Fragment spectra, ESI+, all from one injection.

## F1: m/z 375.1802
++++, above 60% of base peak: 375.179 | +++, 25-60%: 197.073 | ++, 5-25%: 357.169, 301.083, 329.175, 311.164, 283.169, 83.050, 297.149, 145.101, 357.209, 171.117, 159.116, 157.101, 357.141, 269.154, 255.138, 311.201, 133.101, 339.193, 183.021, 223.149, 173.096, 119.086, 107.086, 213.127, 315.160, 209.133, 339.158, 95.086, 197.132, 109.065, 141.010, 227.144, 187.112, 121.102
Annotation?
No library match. No formula scored well. Mass differences fit CH2O2 to 329.175, C2H4O2 to 315.160, CH2O2 + H2O to 311.164. Low-mass fragments fit 171.117 C13H15+, 157.101 C12H13+, 145.101 C11H13+, 133.101 C10H13+, 121.102 C9H13+, 119.086 C9H11+, 109.065 C7H9O+, 107.086 C8H11+, 95.086 C7H11+, 83.050 C5H7O+. Observed at 8.0 min.

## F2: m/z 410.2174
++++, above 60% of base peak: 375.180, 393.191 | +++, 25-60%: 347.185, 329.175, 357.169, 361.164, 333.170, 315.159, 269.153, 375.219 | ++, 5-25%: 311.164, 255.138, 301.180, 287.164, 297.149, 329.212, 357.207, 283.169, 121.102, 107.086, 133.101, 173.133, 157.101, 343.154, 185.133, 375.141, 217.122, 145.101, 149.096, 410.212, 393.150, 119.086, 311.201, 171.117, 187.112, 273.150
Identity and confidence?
C21H32NO7+; most likely C21H28O7 as [M+NH4]+. No structure assigned. Estimated probability 0.97. Observed at 8.0 min.
Annotated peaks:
107.086: C8H11+
119.086: C9H11+
121.102: C9H13+
133.101: C10H13+
145.101: C11H13+
149.096: C10H13O+
157.101: C12H13+
171.117: C13H15+
173.133: C13H17+
185.133: C14H17+
187.112: C13H15O+
273.150: C17H21O3+
283.169: C19H23O2+
287.164: C18H23O3+
297.149: C19H21O3+
301.180: C19H25O3+
311.164: C20H23O3+ loss of CH9NO4
315.159: C19H23O4+ loss of C2H9NO3
329.175: C20H25O4+ loss of CH7NO3
333.170: C19H25O5+ loss of C2H7NO2
347.185: C20H27O5+ loss of CH5NO2
361.164: C20H25O6+ loss of CH7NO
393.191: C21H29O7+ loss of NH3

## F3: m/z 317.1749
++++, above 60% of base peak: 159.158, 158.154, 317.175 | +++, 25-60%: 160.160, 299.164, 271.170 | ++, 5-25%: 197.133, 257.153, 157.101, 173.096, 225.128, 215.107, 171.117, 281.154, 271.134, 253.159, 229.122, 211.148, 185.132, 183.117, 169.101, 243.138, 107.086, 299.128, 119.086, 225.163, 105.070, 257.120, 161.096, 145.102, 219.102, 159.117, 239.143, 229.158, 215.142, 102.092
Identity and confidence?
C19H25O4+; most likely C19H24O4 as [M+H]+. No structure assigned. Estimated probability 0.71. Observed at 8.1 min.
Annotated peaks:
105.070: C8H9+
107.086: C8H11+
119.086: C9H11+
145.102: C11H13+
157.101: C12H13+
159.117: C12H15+
161.096: C11H13O+
169.101: C13H13+
171.117: C13H15+
173.096: C12H13O+
183.117: C14H15+
185.132: C14H17+
197.133: C15H17+
211.148: C16H19+
215.107: C14H15O2+
219.102: C13H15O3+ loss of C6H10O
225.128: C16H17O+ loss of C3H8O3
225.163: C17H21+ loss of C2H4O4
229.122: C15H17O2+ loss of C4H8O2
239.143: C17H19O+ loss of C2H6O3
243.138: C16H19O2+ loss of C3H6O2
253.159: C18H21O+ loss of CH2O2 + H2O
271.134: C17H19O3+ loss of C2H6O
271.170: C18H23O2+ loss of CH2O2
281.154: C19H21O2+ loss of 2 H2O
299.164: C19H23O3+ loss of H2O
317.175: C19H25O4+ (precursor)
Chance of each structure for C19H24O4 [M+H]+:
CC1=C2C=C3CCC4C(C)(C)OC(=O)CC4(C)C3CC2OC1=O: 0.04
gibberellin A9, C=C1CC23CC1CCC2C12CCCC(C)(C(=O)O1)C2C3C(=O)O: 0.03
CC12CCC3C(CC(=O)C4=CC(=O)CCC43C)C1CC(=O)OC2: 0.03
something else: 0.90

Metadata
Source given for the study: environmental samples
Instrument: Q Exactive
Preparation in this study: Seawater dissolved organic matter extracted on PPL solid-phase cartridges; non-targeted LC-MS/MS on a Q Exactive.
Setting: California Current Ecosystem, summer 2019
Extract: PPL solid-phase extraction
Material: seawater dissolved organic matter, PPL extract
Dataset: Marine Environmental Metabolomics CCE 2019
